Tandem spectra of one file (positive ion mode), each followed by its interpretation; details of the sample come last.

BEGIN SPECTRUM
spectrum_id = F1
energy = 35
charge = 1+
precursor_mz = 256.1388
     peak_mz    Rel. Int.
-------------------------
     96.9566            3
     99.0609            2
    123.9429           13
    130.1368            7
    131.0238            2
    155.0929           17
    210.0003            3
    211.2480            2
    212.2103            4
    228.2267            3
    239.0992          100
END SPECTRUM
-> Candidate ion formulas, none certain: C9H22NO7+ (29% of fragment height). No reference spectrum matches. RT 1307 s.

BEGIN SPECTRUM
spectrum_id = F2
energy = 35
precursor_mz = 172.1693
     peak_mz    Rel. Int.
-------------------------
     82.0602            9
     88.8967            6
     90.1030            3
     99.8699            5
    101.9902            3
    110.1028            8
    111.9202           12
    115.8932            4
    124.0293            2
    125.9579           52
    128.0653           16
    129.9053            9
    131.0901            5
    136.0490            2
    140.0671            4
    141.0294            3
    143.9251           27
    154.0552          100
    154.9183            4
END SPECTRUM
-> Ion formula probably C10H22NO+. Some main peaks are unassigned, so the spectrum may be mixed. RT 1322 s.

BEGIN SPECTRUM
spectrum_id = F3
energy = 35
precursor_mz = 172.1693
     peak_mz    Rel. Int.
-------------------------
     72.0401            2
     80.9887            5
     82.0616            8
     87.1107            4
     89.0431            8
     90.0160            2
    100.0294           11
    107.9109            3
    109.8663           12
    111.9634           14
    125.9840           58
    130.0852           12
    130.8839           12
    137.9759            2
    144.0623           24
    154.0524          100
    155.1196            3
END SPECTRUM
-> Ion formula probably C10H22NO+. Some main peaks are unassigned, so the spectrum may be mixed. RT 1333 s.

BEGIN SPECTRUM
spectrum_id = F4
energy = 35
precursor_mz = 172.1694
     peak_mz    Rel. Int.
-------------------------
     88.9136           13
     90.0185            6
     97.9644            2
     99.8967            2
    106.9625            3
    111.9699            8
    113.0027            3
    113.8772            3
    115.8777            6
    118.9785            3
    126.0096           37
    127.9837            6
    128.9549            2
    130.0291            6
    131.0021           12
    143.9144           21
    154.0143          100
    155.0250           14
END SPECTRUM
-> Ion formula probably C10H22NO+. Some main peaks are unassigned, so the spectrum may be mixed. RT 1361 s.

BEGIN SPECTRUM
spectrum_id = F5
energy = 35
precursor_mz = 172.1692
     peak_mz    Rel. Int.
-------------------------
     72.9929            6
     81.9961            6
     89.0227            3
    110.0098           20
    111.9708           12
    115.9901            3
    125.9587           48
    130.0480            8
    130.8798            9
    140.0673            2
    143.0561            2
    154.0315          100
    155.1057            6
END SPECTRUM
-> Ion formula probably C10H22NO+. Some main peaks are unassigned, so the spectrum may be mixed. RT 1363 s.

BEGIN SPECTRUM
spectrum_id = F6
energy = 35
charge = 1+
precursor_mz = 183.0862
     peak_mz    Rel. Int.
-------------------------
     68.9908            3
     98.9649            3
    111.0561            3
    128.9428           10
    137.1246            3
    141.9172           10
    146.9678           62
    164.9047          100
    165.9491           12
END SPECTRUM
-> Ion formula probably C6H15O6+. This scan alone may not settle the call. Some main peaks are unassigned, so the spectrum may be mixed. RT 1368 s.

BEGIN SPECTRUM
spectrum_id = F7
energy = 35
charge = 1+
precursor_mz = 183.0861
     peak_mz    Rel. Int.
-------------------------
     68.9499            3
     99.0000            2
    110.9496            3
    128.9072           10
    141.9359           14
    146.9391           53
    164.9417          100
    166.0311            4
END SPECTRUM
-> Ion formula probably C6H15O6+. Some main peaks are unassigned, so the spectrum may be mixed. RT 1396 s.

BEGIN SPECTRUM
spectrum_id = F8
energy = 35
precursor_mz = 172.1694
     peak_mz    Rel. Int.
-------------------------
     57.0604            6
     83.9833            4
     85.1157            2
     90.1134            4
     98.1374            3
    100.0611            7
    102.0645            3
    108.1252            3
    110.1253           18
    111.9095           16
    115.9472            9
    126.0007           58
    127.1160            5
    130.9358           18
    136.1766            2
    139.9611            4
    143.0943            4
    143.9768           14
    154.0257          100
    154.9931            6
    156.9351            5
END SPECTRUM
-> Ion formula probably C10H22NO+. Some main peaks are unassigned, so the spectrum may be mixed. RT 1400 s.

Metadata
Listed for the study as a whole: Petroselinum crispum, blank sample
Instrument: LTQ-FT (Thermo Fisher Scientific)
Sample metadata: cultivar: Paramount; tissue: shoot; treatment: greenhouse grown, 34S labeled; organism: Petroselinum crispum
Title: LC-MS analysis of parsley
Repository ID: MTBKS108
